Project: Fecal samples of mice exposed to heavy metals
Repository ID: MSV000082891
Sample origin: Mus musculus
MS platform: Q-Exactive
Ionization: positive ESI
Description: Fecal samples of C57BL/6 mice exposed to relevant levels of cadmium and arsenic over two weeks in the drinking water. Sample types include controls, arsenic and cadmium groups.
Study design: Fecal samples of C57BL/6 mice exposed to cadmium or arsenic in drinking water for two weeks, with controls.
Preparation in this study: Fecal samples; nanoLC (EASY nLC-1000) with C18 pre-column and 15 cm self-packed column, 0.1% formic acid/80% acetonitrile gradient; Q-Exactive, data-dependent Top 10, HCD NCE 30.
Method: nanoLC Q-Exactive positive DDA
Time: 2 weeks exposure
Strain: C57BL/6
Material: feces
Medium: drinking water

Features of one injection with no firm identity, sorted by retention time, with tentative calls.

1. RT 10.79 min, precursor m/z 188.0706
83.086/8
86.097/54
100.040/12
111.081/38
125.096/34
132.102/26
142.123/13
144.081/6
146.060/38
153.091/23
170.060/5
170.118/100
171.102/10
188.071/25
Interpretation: Tentative composition C11H10NO2+. A better scan would help confirm this. Some main peaks are unassigned, so the spectrum may be mixed.

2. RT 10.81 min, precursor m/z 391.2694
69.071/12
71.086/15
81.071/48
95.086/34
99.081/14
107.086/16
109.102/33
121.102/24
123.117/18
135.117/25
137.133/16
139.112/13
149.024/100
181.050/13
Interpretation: Fragments with one fitting formula: 137.133 C10H17+, 135.117 C10H15+, 123.117 C9H15+, 121.102 C9H13+, 109.102 C8H13+, 107.086 C8H11+, 99.081 C6H11O+, 95.086 C7H11+, 81.071 C6H9+, 71.086 C5H11+, 69.071 C5H9+.

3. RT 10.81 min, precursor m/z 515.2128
83.050/33 = C5H7O+
107.086/12 = C8H11+
121.065/27 = C8H9O+
135.081/100 = C9H11O+
159.117/18 = C12H15+
163.076/62 = C10H11O2+
173.133/26 = C13H17+
187.112/39 = C13H15O+
201.128/54 = C14H17O+
203.144/14 = C14H19O+
205.123/59 = C13H17O2+
219.138/86 = C14H19O2+
229.123/56 = C15H17O2+
247.133/41 = C15H19O3+
Interpretation: Tentative composition C24H35O12+.

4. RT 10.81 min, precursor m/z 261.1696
55.055/22 = C4H7+
71.050/48 = C4H7O+ loss of C9H18O4
73.066/22 = C4H9O+ loss of C9H16O4
115.076/100 = C6H11O2+ loss of C7H14O3
121.029/24 = C7H5O2+ loss of C6H20O3
133.101/49 = C10H13+ loss of C3H12O5
147.117/45 = C11H15+ loss of C2H10O5
162.100/43
165.091/26 = C10H13O2+ loss of C3H12O3
166.095/43
175.112/50 = C12H15O+ loss of CH10O4
193.123/45 = C12H17O2+ loss of CH8O3
208.105/31
225.149/34 = C13H21O3+ loss of 2 H2O
Interpretation: Likely formula C13H24O5 ([M+H]+, ion C13H25O5+).

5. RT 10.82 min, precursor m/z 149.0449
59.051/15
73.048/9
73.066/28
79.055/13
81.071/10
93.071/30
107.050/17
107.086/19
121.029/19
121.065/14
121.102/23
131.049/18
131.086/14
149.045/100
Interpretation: Fragments with one fitting formula: 79.055 C6H7+, 73.066 C4H9O+.

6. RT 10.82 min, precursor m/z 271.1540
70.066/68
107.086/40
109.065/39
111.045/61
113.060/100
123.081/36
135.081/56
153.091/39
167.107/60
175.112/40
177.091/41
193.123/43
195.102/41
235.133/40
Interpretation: Mass differences fit 2 H2O to 235.133. Fragments with one fitting formula: 123.081 C8H11O+, 113.060 C6H9O2+, 111.045 C6H7O2+, 109.065 C7H9O+, 107.086 C8H11+, 70.066 C4H8N+. Often a marker: 70.066 (proline immonium); isomers are possible.

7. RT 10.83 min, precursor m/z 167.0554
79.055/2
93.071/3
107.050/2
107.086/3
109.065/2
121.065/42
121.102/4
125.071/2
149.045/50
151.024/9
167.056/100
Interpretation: Likely siloxane background ion.

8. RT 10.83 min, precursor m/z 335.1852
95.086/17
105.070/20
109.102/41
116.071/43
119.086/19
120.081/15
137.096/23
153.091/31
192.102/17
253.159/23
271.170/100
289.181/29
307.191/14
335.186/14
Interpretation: Mass differences fit CO to 307.191, CH2O2 to 289.181, CH2O2 + H2O to 271.170. Fragments with one fitting formula: 120.081 C8H10N+, 119.086 C9H11+, 116.071 C5H10NO2+, 109.102 C8H13+, 105.070 C8H9+, 95.086 C7H11+.

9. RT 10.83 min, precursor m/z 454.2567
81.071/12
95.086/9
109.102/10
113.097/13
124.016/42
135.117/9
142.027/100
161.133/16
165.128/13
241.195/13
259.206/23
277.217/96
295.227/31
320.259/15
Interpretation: Fragments with one fitting formula: 161.133 C12H17+, 135.117 C10H15+, 113.097 C7H13O+, 109.102 C8H13+, 95.086 C7H11+, 81.071 C6H9+. Ranked ion formulas (unconfirmed): C20H41NO8P+ 0.39.

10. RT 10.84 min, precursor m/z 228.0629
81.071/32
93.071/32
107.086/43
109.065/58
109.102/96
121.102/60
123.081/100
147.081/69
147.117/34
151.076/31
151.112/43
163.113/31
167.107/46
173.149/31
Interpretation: Tentative composition C11H11NNaO3+. Another ion of the same compound would help confirm this.

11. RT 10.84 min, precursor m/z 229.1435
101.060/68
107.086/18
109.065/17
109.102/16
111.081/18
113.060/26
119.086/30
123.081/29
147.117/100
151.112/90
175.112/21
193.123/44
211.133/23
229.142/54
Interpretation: Mass differences fit H2O to 211.133, 2 H2O to 193.123, 3 H2O to 175.112. Fragments with one fitting formula: 123.081 C8H11O+, 113.060 C6H9O2+, 111.081 C7H11O+, 109.102 C8H13+, 109.065 C7H9O+, 107.086 C8H11+, 101.060 C5H9O2+.

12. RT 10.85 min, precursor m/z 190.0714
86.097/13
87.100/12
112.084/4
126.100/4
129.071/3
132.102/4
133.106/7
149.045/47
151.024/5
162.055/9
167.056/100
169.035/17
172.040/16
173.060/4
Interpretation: Likely siloxane background ion.

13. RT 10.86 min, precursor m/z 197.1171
95.086/33 = C7H11+ loss of C4H6O3
109.102/22 = C8H13+ loss of C3H4O3
123.081/27 = C8H11O+ loss of C3H6O2
137.060/36 = C8H9O2+ loss of C3H8O
137.096/60 = C9H13O+ loss of C2H4O2
145.029/19
146.032/36
147.034/25
151.076/20 = C9H11O2+ loss of C2H6O
177.055/20
178.058/82
179.059/100
179.107/35 = C11H15O2+ loss of H2O
197.117/38 = precursor
Interpretation: Tentative composition C11H17O3+.

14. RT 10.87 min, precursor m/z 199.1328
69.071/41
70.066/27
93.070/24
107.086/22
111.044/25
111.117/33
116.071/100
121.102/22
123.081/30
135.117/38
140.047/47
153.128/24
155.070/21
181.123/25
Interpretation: Mass differences fit H2O to 181.123, CH2O2 to 153.128, CH2O2 + H2O to 135.117. Fragments with one fitting formula: 135.117 C10H15+, 121.102 C9H13+, 111.117 C8H15+, 111.044 C6H7O2+, 107.086 C8H11+, 93.070 C7H9+, 69.071 C5H9+.

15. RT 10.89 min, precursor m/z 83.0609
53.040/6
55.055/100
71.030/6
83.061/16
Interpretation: Likely formula C4H6N2 ([M+H]+, ion C4H7N2+).

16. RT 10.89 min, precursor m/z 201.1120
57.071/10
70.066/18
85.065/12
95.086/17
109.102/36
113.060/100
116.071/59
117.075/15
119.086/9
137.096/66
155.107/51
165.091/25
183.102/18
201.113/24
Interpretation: Mass differences fit H2O to 183.102, 2 H2O to 165.091, CH2O2 to 155.107, CH2O2 + H2O to 137.096. Fragments with one fitting formula: 113.060 C6H9O2+, 109.102 C8H13+, 95.086 C7H11+, 85.065 C5H9O+, 70.066 C4H8N+, 57.071 C4H9+. Often a marker: 70.066 (proline immonium); isomers are possible.

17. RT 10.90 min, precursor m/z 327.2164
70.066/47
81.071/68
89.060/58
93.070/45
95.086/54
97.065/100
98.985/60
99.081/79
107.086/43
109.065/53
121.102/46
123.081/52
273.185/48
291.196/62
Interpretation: Mass differences fit 2 H2O to 291.196, 3 H2O to 273.185. Fragments with one fitting formula: 121.102 C9H13+, 109.065 C7H9O+, 107.086 C8H11+, 99.081 C6H11O+, 97.065 C6H9O+, 95.086 C7H11+, 93.070 C7H9+, 89.060 C4H9O2+, 81.071 C6H9+, 70.066 C4H8N+. Often a marker: 89.060 (polyethylene glycol unit), 70.066 (proline immonium); isomers are possible.

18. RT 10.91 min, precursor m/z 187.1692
67.055/24 = C5H7+ loss of C6H16O2
69.071/14 = C5H9+ loss of C6H14O2
81.071/36 = C6H9+ loss of C5H14O2
83.086/15 = C6H11+ loss of C5H12O2
95.086/100 = C7H11+ loss of C4H12O2
109.102/32 = C8H13+ loss of C3H10O2
111.081/31
123.117/8 = C9H15+ loss of C2H8O2
125.096/30 = C8H13O+ loss of C3H10O
133.101/11
151.112/11
153.091/20
169.123/9
171.102/10
Interpretation: Likely formula C11H22O2 ([M+H]+, ion C11H23O2+).

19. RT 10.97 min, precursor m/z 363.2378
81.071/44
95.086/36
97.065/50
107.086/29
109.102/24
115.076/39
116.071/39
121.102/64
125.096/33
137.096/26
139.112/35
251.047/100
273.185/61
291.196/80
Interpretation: Fragments with one fitting formula: 125.096 C8H13O+, 121.102 C9H13+, 116.071 C5H10NO2+, 115.076 C6H11O2+, 109.102 C8H13+, 107.086 C8H11+, 97.065 C6H9O+, 95.086 C7H11+, 81.071 C6H9+.

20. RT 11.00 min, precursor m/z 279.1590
57.071/11 = C4H9+
149.024/100 = C8H5O3+ loss of C8H18O
159.117/5 = C12H15+ loss of C4H8O4
Interpretation: Likely formula C16H22O4 ([M+H]+, ion C16H23O4+). Class: Benzene and substituted derivatives.
Structure candidates for C16H22O4 [M+H]+, most likely first: Dibutyl phthalate, CCCCOC(=O)c1ccccc1C(=O)OCCCC, p=17% | Diisobutyl phthalate, CC(C)COC(=O)c1ccccc1C(=O)OCC(C)C, p=8% | Octyl hydrogen phthalate, CCCCCCCCOC(=O)c1ccccc1C(=O)O, p=5% | MEHP, CCCCC(CC)COC(=O)c1ccccc1C(=O)O, p=5% | something else, p=65%

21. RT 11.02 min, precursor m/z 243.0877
97.065/6 = C6H9O+ loss of C5H6O5
109.065/8 = C7H9O+ loss of C4H6O5
113.060/6 = C6H9O2+ loss of C5H6O4
123.081/13 = C8H11O+ loss of C3H4O5
137.096/10 = C9H13O+ loss of C2H2O5
161.096/10
165.091/12 = C10H13O2+ loss of CH2O4
167.071/5 = C9H11O3+ loss of C2H4O3
169.086/10 = C9H13O3+ loss of C2H2O3
169.123/30
179.107/8
207.102/8
225.113/6
243.088/100 = precursor
Interpretation: Tentative composition C11H15O6+. Another ion of the same compound would help confirm this.

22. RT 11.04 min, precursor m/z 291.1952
72.082/47
81.071/80 = C6H9+
95.086/46 = C7H11+ loss of C11H16O3
105.070/42 = C8H9+ loss of C10H18O3
109.065/72 = C7H9O+ loss of C11H18O2
119.086/45 = C9H11+ loss of C9H16O3
121.065/41 = C8H9O+ loss of C10H18O2
130.065/100
135.081/39 = C9H11O+ loss of C9H16O2
146.060/51
227.082/47
245.093/42
273.185/47 = C18H25O2+ loss of H2O
291.196/77 = precursor
Interpretation: Ion formula C18H27O3+; adduct and structure open.

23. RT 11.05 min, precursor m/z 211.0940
94.029/38
105.034/61 = C7H5O+ loss of C2H11NaO3
107.086/31 = C8H11+ loss of CH5NaO4
109.102/36 = C8H13+ loss of CH3NaO4
119.086/30 = C9H11+ loss of H5NaO4
123.081/44 = C8H11O+ loss of CH5NaO3
133.101/40
147.117/42
151.076/28 = C9H11O2+ loss of H5NaO2
151.112/64
169.086/36 = C9H13O3+ loss of H3NaO
175.112/27
193.123/43
211.095/100 = precursor
Interpretation: Tentative composition C9H16NaO4+. A better scan would help confirm this.

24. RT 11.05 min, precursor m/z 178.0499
104.050/4 = C7H6N+ loss of C2H2O3
132.045/2
136.040/11 = C7H6NO2+ loss of C2H2O
145.029/6
146.032/4
150.092/2
160.040/50 = C9H6NO2+ loss of H2O
178.050/100 = precursor
Interpretation: Likely formula C9H7NO3 ([M+H]+, ion C9H8NO3+).

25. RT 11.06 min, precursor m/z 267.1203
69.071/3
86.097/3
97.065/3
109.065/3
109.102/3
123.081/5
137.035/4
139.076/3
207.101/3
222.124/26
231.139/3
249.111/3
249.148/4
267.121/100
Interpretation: Mass differences fit H2O to 249.111. Fragments with one fitting formula: 123.081 C8H11O+, 109.102 C8H13+, 109.065 C7H9O+, 97.065 C6H9O+, 69.071 C5H9+.

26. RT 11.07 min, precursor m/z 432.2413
69.071/8 = C5H9+
71.086/8 = C5H11+
99.081/12 = C6H11O+
109.102/11 = C8H13+
125.096/9 = C8H13O+
139.112/23 = C9H15O+
151.112/62 = C10H15O+
155.107/12 = C9H15O2+
173.118/12 = C9H17O3+
177.128/13 = C12H17O+
188.071/12 = C11H10NO2+
275.201/17 = C18H27O2+ loss of C3H11NO4S
293.212/100 = C18H29O3+ loss of C3H9NO3S
302.142/7 = C14H24NO4S+ loss of C7H14O2
Interpretation: Likely formula C21H37NO6S ([M+H]+, ion C21H38NO6S+).

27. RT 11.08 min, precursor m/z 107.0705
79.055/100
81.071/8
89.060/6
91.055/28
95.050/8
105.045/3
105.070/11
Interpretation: Ion formula C4H11O3+; adduct and structure open. A better scan would help confirm this. Some main peaks are unassigned, so the spectrum may be mixed.

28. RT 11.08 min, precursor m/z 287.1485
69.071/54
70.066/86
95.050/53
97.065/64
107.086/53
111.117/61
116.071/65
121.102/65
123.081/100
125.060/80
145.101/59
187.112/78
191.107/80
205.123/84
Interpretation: Mass differences fit C6H8O6 to 111.117, C6H12O6 to 107.086. Fragments with one fitting formula: 145.101 C11H13+, 125.060 C7H9O2+, 123.081 C8H11O+, 121.102 C9H13+, 116.071 C5H10NO2+, 111.117 C8H15+, 107.086 C8H11+, 97.065 C6H9O+, 95.050 C6H7O+, 70.066 C4H8N+, 69.071 C5H9+. Often a marker: 70.066 (proline immonium); isomers are possible.

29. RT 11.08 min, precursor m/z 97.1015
53.003/5
53.040/4 = C4H5+ loss of C3H8
55.019/11
55.055/100 = C4H7+ loss of C3H6
57.034/4
67.055/9 = C5H7+ loss of C2H6
69.034/63
69.071/31 = C5H9+ loss of C2H4
79.019/3
79.055/38
86.007/3
95.050/4
97.102/9 = precursor
Interpretation: Ion formula C7H13+; adduct and structure open. A better scan would help confirm this.
